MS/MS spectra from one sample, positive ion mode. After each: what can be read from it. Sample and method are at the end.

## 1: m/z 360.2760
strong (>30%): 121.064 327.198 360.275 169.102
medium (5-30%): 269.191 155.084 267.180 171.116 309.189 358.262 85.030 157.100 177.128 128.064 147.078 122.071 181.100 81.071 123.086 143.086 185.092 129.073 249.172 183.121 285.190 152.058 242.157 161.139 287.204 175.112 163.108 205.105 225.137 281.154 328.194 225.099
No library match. No confident formula. Fragments with one fitting formula: 143.086 C11H11+, 85.030 C4H5O2+, 81.071 C6H9+. RT = 4.5 min

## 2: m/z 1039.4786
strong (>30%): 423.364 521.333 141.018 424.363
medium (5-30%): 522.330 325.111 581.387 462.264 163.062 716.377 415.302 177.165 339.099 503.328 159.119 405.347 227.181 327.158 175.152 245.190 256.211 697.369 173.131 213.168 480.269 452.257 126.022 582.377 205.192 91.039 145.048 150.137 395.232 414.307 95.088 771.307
Best ion formula, uncertain: C48H79O22S+. RT = 4.8 min.
Structure candidates for C48H78O22S [M+H]+, most likely first: 0.15 CC1(C)CCC2(C(=O)OC3OC(COC4OC(CO)C(O)C(O)C4OC4OC(CO)C(O)C(O)C4O)C(O)C(O)C3O)C(O)CC3(C)C(=CCC4C5(C)CCC(OS(=O)(=O)O)C(C)(C)C5CCC43C)C2C1; 0.12 CC1(C)CCC2(C(=O)OC3OC(COC4OC(CO)C(O)C(O)C4O)C(O)C(O)C3OC3OC(CO)C(O)C(O)C3O)CCC3(C)C(=CCC4C5(C)CCC(O)C(C)(COS(=O)(=O)O)C5CCC43C)C2C1; 0.73 something else
Assigned peaks: m/z 771.307 C36H51O18+; m/z 423.364 C30H47O+; m/z 415.302 C30H39O+; m/z 395.232 C18H35O9+; m/z 325.111 C16H21O5S+; m/z 245.190 C17H25O+; m/z 227.181 C17H23+; m/z 213.168 C13H25S+; m/z 177.165 C13H21+; m/z 175.152 C10H23S+; m/z 141.018 C6H5O4+; m/z 91.039 C3H7O3+

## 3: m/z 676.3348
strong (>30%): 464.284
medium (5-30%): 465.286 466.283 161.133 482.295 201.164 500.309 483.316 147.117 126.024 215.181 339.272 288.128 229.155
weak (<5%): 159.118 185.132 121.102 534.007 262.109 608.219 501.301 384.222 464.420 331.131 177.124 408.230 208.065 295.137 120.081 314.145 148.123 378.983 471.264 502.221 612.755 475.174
Ion C32H54NO12S+, likely [M+H]+ of C32H53NO12S; structure open. RT = 4.7 min.
Structure candidates for C32H53NO12S [M+H]+, most likely first: 0.19 CC(CCC(=O)NCCS(=O)(=O)O)C1CCC2C3C(O)CC4CC(OC5OC(C(=O)O)C(O)C(O)C5O)CCC4(C)C3CCC12C (in silico); 0.81 something else
Assigned peaks: m/z 500.309 C22H46NO11+ (loss of C10H8OS); m/z 215.181 C16H23+; m/z 201.164 C15H21+; m/z 161.133 C12H17+; m/z 159.118 C12H15+; m/z 147.117 C11H15+

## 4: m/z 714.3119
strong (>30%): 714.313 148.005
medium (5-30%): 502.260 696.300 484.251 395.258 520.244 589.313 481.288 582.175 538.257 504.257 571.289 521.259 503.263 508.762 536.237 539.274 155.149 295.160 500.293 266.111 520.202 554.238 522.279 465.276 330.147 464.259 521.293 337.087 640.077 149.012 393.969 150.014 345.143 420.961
Best ion formula, uncertain: C32H53NNaO13S+. Likely class: Steroids and steroid derivatives. RT = 4.4 min.
Assigned peaks: m/z 714.313 C32H53NNaO13S+ precursor; m/z 539.274 C24H43O13+ (loss of C8H10NNaS); m/z 538.257 C20H44NO13S+ (loss of C12H9Na); m/z 500.293 C22H46NO9S+; m/z 393.969 C9H9NNaO13S+; m/z 295.160 C13H27O5S+; m/z 148.005 C2H7NNaO3S+

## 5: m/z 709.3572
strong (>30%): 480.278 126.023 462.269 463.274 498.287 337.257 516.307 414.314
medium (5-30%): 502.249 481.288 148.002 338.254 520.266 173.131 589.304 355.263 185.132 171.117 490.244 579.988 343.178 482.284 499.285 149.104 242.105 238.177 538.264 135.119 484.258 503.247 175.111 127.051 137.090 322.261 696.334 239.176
Best ion formula, uncertain: C32H57N2O13S+. RT = 4.5 min.
Assigned peaks: m/z 538.264 C24H42O13+•; m/z 499.285 C25H43N2O6S+; m/z 498.287 C29H40NO6+; m/z 462.269 C22H40NO9+; m/z 414.314 C27H42O3+•; m/z 355.263 C24H35O2+; m/z 343.178 C17H27O7+; m/z 337.257 C21H37OS+; m/z 322.261 C16H36NO5+; m/z 242.105 C14H14N2O2+•; m/z 239.176 C13H23N2O2+; m/z 171.117 C13H15+; m/z 127.051 C5H7N2O2+; m/z 126.023 C2H8NO3S+

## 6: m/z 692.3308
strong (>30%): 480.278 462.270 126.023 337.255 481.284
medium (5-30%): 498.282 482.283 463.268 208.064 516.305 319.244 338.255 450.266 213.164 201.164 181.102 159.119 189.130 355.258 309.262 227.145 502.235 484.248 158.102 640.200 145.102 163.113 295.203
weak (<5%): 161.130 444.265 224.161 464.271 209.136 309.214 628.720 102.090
Ion C32H54NO13S+, likely [M+H]+ of C32H53NO13S; structure open. Likely class: Steroids and steroid derivatives. RT = 4.4 min.
Assigned peaks: m/z 516.305 C22H46NO12+ (loss of C10H8OS); m/z 502.235 C20H40NO11S+ (loss of C12H14O2); m/z 444.265 C19H42NO8S+; m/z 338.255 C16H36NO6+; m/z 337.255 C24H33O+; m/z 319.244 C24H31+; m/z 309.262 C20H37S+; m/z 227.145 C16H19O+; m/z 213.164 C16H21+; m/z 209.136 C13H21S+; m/z 208.064 C7H14NO4S+; m/z 201.164 C15H21+; m/z 181.102 C14H13+; m/z 163.113 C11H15O+; m/z 145.102 C11H13+; m/z 126.023 C2H8NO3S+

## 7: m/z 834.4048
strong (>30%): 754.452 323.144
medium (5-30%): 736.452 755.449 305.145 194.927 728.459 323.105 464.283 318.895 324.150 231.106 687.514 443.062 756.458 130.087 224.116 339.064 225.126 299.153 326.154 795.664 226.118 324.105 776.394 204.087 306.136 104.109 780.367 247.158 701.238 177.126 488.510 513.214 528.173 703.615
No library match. No confident formula. Neutral losses: SO3 to 754.452. Fragments with one fitting formula: 130.087 C6H12NO2+. RT = 4.2 min

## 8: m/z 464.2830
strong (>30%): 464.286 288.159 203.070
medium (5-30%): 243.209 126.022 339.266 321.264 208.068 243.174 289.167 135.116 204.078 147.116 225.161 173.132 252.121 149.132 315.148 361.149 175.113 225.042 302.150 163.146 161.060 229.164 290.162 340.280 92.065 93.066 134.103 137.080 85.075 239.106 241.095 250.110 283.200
Best ion formula, uncertain: C26H42NO4S+. This scan alone may not settle the call. RT = 4.3 min.
Assigned peaks: m/z 464.286 C26H42NO4S+ precursor; m/z 321.264 C21H37S+ (loss of C5H5NO4); m/z 289.167 C17H23NO3+•; m/z 288.159 C17H22NO3+ (loss of C9H20OS); m/z 243.174 C17H23O+; m/z 239.106 C16H15O2+; m/z 229.164 C13H25OS+; m/z 204.078 C12H12O3+•; m/z 203.070 C12H11O3+; m/z 175.113 C12H15O+; m/z 173.132 C13H17+; m/z 161.060 C10H9O2+; m/z 149.132 C11H17+; m/z 126.022 C2H8NO3S+

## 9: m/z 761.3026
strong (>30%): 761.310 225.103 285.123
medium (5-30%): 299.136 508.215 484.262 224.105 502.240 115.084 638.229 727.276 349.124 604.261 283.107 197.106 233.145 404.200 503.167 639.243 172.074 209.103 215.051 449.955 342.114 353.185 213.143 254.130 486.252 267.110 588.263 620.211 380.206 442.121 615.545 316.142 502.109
Best ion formula, uncertain: C39H45N4O12+. Likely class: Tetrapyrroles and derivatives. RT = 4.5 min.
Structure candidates for C39H44N4O12 [M+H]+, most likely first: 0.21 Bilirubin glucuronide, C=CC1=C(C)C(=Cc2[nH]c(Cc3[nH]c(C=C4NC(=O)C(C)=C4C=C)c(C)c3CCC(=O)O)c(CCC(=O)OC3OC(C(=O)O)C(O)C(O)C3O)c2C)NC1=O; 0.08 mono(glucosyluronic acid)bilirubin, C=CC1=C(C)C(=Cc2[nH]c(Cc3[nH]c(C=C4NC(=O)C(C)=C4C=C)c(C)c3CCC(=O)OC3OC(C(=O)O)C(O)C(O)C3O)c(CCC(=O)O)c2C)NC1=O; 0.08 C=CC1=C(C)C(=CC2=NC(Cc3[nH]c(C=C4NC(=O)C(C)=C4C=C)c(C)c3CCC(=O)OC3OC(C(=O)O)C(O)C(O)C3O)C(CCC(=O)O)=C2C)NC1=O; 0.05 C=CC1=C(C)C(=Cc2[nH]c(Cc3[nH]c(C=C4NC(=O)C(C)=C4C=C)c(C)c3CCC(=O)O)c(CCC(=O)OC3C(O)OC(C(=O)O)C(O)C3O)c2C)NC1=O; 0.58 something else
Assigned peaks: m/z 761.310 C39H45N4O12+ precursor; m/z 727.276 C39H41N3O11+•; m/z 639.243 C34H39O12+ (loss of C5H6N4); m/z 604.261 C37H36N2O6+•; m/z 588.263 C34H38NO8+ (loss of C5H7N3O4); m/z 502.109 C22H20N3O11+; m/z 486.252 C27H36NO7+; m/z 484.262 C30H34N3O3+; m/z 442.121 C18H22N2O11+•; m/z 380.206 C15H30N3O8+; m/z 316.142 C14H22NO7+; m/z 285.123 C13H19NO6+•; m/z 267.110 C11H15N4O4+; m/z 254.130 C15H16N3O+; m/z 225.103 C14H13N2O+; m/z 224.105 C10H14N3O3+; m/z 197.106 C10H15NO3+•

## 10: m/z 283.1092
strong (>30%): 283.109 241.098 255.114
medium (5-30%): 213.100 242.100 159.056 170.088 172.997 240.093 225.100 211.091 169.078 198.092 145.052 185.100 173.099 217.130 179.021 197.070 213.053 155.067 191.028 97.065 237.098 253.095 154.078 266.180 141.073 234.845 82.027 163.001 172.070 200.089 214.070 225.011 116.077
Best ion formula, uncertain: C16H15N2O3+. This scan alone may not settle the call. RT = 4.2 min

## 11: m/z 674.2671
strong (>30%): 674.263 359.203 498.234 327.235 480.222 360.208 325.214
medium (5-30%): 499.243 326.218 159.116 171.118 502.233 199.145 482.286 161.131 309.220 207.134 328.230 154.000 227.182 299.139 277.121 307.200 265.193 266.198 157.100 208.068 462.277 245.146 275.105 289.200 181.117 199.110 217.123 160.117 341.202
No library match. No confident formula. Neutral losses: C6H8O6 to 498.234. Fragments with one fitting formula: 171.118 C13H15+. RT = 4.5 min

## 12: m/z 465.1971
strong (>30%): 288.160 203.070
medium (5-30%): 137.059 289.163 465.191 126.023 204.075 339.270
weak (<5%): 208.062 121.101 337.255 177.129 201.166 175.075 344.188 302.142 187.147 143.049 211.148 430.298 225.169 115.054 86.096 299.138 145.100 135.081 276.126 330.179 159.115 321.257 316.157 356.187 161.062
Best ion formula, uncertain: C23H30NO9+. What was isolated is the M+1 isotope of that ion. RT = 4.4 min

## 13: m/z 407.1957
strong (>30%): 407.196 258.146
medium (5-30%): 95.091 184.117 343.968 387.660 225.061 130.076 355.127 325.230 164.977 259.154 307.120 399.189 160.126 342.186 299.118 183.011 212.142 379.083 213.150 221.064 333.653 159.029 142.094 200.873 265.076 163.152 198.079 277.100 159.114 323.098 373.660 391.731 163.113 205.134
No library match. No confident formula. Fragments with one fitting formula: 163.113 C11H15O+. RT = 4.5 min

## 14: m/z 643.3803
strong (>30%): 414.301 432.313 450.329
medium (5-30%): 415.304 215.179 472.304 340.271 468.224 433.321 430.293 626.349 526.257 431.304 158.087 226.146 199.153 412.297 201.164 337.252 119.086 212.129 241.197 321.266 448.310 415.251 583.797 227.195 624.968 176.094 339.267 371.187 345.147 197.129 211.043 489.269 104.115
Ion C32H55N2O11+, likely [M+NH4]+ of C32H51NO11; structure open. RT = 4.9 min.
Structure candidates for C32H51NO11 [M+NH4]+, most likely first: 0.38 Glycochenodeoxycholic acid 3-glucuronide, CC(CCC(=O)NCC(=O)O)C1CCC2C3C(O)CC4CC(OC5OC(C(=O)O)C(O)C(O)C5O)CCC4(C)C3CCC12C; 0.62 something else
Assigned peaks: m/z 526.257 C25H38N2O10+•; m/z 489.269 C24H41O10+ (loss of C8H14N2O); m/z 468.224 C23H34NO9+ (loss of C9H21NO2); m/z 450.329 C29H42N2O2+•; m/z 432.313 C26H42NO4+; m/z 431.304 C23H43O7+; m/z 414.301 C26H40NO3+; m/z 345.147 C18H21N2O5+; m/z 339.267 C19H35N2O3+; m/z 321.266 C17H37O5+; m/z 241.197 C18H25+; m/z 226.146 C12H20NO3+; m/z 215.179 C16H23+; m/z 212.129 C11H18NO3+; m/z 201.164 C15H21+; m/z 197.129 C10H17N2O2+; m/z 119.086 C9H11+

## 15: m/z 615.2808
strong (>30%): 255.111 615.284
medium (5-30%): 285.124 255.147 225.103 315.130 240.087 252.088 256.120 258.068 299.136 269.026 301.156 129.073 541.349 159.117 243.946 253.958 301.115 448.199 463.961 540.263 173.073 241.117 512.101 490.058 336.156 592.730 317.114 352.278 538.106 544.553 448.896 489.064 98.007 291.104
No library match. No confident formula. Fragments with one fitting formula: 159.117 C12H15+. RT = 4.5 min

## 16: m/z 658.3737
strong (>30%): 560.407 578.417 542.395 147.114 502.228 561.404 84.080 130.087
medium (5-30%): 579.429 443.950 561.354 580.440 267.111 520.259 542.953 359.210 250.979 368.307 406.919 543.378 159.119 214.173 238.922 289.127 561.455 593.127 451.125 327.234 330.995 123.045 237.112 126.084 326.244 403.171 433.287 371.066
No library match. No confident formula. Neutral losses: SO3 to 578.417. Fragments with one fitting formula: 123.045 C7H7O2+, 84.080 C5H10N+. RT = 4.4 min

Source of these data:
Species: Homo sapiens
Instrument: maXis 4G
Preparation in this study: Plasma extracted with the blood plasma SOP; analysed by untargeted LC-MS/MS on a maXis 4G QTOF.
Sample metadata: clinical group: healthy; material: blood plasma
Study: Nobel twin study blood plasma
Tags: blood, serum, twins, NAFLD, Cirrhosis
Repository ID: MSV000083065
